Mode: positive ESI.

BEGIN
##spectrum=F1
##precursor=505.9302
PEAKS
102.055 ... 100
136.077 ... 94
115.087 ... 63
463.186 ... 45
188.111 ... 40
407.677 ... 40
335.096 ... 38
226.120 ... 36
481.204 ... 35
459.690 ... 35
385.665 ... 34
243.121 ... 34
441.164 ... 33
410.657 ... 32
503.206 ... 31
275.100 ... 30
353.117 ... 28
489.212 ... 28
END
Small ions: 115.087 C5H11N2O+, 102.055 C4H8NO2+. Formula: undetermined. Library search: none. It comes off at 375 s.

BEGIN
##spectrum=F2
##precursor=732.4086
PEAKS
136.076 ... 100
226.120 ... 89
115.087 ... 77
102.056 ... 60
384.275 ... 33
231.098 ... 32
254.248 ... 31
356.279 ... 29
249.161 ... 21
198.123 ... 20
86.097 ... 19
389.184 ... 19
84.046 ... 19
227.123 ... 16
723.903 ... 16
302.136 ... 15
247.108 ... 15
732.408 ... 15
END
Small ions: 115.087 C5H11N2O+, 102.056 C4H8NO2+, 86.097 C5H12N+, 84.046 C4H6NO+. Formula: undetermined. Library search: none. It comes off at 363 s.

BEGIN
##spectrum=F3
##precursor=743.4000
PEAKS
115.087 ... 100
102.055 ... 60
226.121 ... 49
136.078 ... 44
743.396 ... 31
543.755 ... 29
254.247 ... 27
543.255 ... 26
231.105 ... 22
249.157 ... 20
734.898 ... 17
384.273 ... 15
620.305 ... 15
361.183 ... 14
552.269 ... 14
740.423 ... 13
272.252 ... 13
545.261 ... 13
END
Small ions: 115.087 C5H11N2O+, 102.055 C4H8NO2+. Formula: undetermined. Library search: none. It comes off at 364 s.

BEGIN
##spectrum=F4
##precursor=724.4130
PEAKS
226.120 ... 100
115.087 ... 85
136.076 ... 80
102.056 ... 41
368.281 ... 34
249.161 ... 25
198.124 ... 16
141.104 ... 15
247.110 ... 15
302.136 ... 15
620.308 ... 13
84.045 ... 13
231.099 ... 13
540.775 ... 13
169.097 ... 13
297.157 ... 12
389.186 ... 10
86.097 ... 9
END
Small ions: 115.087 C5H11N2O+, 102.056 C4H8NO2+, 86.097 C5H12N+. Formula: undetermined. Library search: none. It comes off at 387 s.

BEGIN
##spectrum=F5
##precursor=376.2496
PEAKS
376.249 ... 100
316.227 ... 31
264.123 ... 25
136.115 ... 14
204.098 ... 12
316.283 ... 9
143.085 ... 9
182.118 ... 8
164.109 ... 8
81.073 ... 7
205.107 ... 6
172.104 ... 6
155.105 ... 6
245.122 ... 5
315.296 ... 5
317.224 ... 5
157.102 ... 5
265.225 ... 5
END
Ion formula probably C22H34NO4+. It comes off at 459 s.

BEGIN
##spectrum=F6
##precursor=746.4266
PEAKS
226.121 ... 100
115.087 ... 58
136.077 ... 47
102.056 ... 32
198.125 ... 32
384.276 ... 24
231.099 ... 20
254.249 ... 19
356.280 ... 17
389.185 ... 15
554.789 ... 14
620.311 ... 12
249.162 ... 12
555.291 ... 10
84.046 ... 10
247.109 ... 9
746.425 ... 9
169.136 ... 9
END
Small ions: 115.087 C5H11N2O+, 102.056 C4H8NO2+, 84.046 C4H6NO+. Formula: undetermined. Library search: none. It comes off at 375 s.

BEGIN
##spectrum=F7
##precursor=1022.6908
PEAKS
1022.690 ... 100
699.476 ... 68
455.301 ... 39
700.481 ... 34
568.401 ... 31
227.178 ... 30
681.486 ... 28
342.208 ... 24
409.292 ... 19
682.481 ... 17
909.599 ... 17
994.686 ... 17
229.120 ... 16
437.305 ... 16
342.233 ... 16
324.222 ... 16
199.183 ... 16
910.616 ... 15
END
Formula: undetermined. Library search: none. It comes off at 502 s.

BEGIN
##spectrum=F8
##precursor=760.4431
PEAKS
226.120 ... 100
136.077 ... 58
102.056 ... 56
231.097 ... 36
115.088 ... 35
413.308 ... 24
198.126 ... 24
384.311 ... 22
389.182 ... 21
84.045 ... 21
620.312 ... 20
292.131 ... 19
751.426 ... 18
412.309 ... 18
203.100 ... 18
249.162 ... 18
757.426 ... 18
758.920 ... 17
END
Small ions: 115.088 C5H11N2O+, 102.056 C4H8NO2+. Formula: undetermined. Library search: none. It comes off at 400 s.

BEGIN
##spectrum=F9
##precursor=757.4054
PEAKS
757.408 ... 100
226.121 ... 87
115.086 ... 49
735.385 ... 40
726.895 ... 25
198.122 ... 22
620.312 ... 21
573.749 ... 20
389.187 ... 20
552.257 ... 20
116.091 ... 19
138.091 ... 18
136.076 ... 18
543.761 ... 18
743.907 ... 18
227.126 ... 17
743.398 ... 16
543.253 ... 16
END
Small ions: 115.086 C5H11N2O+. Formula: undetermined. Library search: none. It comes off at 395 s.

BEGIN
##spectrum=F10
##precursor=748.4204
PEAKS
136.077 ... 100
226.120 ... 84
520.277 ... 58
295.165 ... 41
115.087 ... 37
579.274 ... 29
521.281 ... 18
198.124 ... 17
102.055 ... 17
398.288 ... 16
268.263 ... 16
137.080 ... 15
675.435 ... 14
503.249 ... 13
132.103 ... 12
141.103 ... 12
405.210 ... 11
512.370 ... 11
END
Small ions: 115.087 C5H11N2O+, 102.055 C4H8NO2+. Formula: undetermined. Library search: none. It comes off at 354 s.

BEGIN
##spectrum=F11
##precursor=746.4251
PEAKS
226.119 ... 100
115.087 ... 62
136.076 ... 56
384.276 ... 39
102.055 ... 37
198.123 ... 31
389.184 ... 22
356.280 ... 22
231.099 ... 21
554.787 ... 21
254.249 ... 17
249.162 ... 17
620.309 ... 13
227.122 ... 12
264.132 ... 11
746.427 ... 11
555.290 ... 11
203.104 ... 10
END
Small ions: 115.087 C5H11N2O+, 102.055 C4H8NO2+. Formula: undetermined. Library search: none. It comes off at 371 s.

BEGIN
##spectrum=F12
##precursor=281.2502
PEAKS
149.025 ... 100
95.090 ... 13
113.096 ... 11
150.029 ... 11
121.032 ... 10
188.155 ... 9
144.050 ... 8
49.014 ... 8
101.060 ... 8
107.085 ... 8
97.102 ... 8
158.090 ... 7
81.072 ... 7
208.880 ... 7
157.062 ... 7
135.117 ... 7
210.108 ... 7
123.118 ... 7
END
Ion formula probably C18H33O2+. This scan alone may not settle the call. Some main peaks are unassigned, so the spectrum may be mixed. It comes off at 449 s.

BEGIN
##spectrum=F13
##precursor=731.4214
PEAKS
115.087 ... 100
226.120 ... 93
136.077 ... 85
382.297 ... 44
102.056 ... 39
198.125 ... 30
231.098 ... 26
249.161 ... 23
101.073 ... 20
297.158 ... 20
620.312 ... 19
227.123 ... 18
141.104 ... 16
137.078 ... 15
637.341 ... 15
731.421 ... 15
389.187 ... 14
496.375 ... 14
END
Small ions: 141.104 C7H13N2O+, 115.087 C5H11N2O+, 102.056 C4H8NO2+. Formula: undetermined. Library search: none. It comes off at 394 s.

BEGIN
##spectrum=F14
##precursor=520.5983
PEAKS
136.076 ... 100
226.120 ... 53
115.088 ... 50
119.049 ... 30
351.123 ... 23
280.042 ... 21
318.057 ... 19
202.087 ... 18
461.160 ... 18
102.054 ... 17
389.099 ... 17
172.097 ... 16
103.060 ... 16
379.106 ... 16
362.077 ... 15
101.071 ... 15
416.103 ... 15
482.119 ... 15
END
Small ions: 115.088 C5H11N2O+, 102.054 C4H8NO2+, 101.071 C4H9N2O+. Formula: undetermined. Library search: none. It comes off at 386 s.

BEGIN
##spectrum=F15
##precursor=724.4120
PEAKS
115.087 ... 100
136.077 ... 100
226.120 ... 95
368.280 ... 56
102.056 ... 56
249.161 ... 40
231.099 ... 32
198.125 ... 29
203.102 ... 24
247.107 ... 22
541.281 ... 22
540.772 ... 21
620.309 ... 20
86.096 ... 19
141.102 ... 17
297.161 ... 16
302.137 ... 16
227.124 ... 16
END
Small ions: 115.087 C5H11N2O+, 102.056 C4H8NO2+, 86.096 C5H12N+. Formula: undetermined. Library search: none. It comes off at 384 s.

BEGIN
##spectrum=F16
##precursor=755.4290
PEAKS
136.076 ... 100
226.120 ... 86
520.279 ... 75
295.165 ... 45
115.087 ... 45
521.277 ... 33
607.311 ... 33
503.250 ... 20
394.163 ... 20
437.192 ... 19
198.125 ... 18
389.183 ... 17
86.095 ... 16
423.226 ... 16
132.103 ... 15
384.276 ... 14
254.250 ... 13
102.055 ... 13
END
Small ions: 115.087 C5H11N2O+, 102.055 C4H8NO2+, 86.095 C5H12N+. Formula: undetermined. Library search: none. It comes off at 355 s.

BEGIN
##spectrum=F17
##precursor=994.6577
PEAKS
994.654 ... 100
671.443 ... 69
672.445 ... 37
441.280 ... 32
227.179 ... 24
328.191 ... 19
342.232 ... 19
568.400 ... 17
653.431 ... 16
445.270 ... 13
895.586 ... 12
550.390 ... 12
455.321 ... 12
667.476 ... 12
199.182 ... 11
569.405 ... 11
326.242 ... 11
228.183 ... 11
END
Formula: undetermined. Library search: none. It comes off at 497 s.

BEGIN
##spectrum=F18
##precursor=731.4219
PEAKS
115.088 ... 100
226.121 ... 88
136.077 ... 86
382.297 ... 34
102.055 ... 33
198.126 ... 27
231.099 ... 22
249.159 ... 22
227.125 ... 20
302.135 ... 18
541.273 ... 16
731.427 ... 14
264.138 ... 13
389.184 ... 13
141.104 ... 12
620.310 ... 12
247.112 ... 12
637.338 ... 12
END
Small ions: 115.088 C5H11N2O+, 102.055 C4H8NO2+. Formula: undetermined. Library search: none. It comes off at 396 s.

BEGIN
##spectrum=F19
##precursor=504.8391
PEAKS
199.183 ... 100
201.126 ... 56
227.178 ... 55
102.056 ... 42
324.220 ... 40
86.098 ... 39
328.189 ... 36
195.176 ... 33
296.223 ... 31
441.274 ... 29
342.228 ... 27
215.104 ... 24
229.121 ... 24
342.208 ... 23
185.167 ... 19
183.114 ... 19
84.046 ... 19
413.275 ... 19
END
Small ions: 102.056 C4H8NO2+, 86.098 C5H12N+, 84.046 C4H6NO+. Formula: undetermined. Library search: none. It comes off at 490 s.

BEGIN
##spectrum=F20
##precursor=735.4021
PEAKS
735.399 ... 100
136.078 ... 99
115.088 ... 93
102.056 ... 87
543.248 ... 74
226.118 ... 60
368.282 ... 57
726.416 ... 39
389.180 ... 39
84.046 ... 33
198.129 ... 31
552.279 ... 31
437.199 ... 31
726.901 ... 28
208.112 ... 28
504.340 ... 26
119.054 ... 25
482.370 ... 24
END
Small ions: 115.088 C5H11N2O+, 102.056 C4H8NO2+. Formula: undetermined. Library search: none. It comes off at 387 s.

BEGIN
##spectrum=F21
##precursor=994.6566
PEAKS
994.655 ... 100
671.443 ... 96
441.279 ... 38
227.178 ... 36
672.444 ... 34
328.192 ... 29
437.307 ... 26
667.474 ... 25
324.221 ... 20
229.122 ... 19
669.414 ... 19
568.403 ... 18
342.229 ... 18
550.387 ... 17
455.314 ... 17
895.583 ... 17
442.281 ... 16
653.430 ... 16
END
Formula: undetermined. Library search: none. It comes off at 495 s.

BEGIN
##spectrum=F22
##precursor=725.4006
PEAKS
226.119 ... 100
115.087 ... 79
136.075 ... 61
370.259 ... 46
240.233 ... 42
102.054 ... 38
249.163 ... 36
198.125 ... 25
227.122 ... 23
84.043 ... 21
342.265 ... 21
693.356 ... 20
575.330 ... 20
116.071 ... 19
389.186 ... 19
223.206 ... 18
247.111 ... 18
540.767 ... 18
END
Small ions: 116.071 C5H10NO2+, 115.087 C5H11N2O+, 102.054 C4H8NO2+. Formula: undetermined. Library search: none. It comes off at 353 s.

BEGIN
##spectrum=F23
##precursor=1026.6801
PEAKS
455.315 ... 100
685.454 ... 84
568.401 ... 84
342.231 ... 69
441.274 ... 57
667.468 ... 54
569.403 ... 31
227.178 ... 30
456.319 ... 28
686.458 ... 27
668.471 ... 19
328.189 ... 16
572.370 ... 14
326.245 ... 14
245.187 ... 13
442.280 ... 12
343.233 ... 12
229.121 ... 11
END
Tentatively CC(C)CCCCCCCC(O)CC(=O)NC(CCC(=O)O)C(=O)NC(CC(C)C)C(=O)NC(CC(C)C)C(=O)NC(C(=O)NC(CC(=O)O)C(=O)NC(CC(C)C)C(=O)NC(CC(C)C)C(=O)O)C(C)C or a related isomer (C51H91N7O14, [M+H]+). It comes off at 443 s.
Chance of each structure for C51H91N7O14 [M+H]+: CC(C)CCCCCCCC(O)CC(=O)NC(CCC(=O)O)C(=O)NC(CC(C)C)C(=O)NC(CC(C)C)C(=O)NC(C(=O)NC(CC(=O)O)C(=O)NC(CC(C)C)C(=O)NC(CC(C)C)C(=O)O)C(C)C 0.31 | something else 0.69

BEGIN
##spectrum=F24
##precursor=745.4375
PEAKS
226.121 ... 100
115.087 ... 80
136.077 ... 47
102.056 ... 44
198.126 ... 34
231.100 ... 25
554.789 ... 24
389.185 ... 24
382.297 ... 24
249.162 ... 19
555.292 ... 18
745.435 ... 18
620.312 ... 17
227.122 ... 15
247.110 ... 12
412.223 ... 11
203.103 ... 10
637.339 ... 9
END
Small ions: 115.087 C5H11N2O+, 102.056 C4H8NO2+. Formula: undetermined. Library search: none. It comes off at 403 s.

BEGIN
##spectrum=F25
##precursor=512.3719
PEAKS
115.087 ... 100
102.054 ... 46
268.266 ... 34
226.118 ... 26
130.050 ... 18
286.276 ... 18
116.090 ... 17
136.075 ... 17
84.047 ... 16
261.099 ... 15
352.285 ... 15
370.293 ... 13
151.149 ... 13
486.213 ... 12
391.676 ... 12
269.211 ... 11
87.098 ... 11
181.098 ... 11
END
Small ions: 151.149 C11H19+, 115.087 C5H11N2O+, 102.054 C4H8NO2+. Formula: undetermined. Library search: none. It comes off at 402 s.

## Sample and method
Source given for the study: environmental samples
Mass spectrometer: maXis
Preparation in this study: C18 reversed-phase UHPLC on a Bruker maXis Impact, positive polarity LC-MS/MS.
Setting: cave
Material: bacterial isolate
Dataset: Cave Bacteria Metabolic Profiling
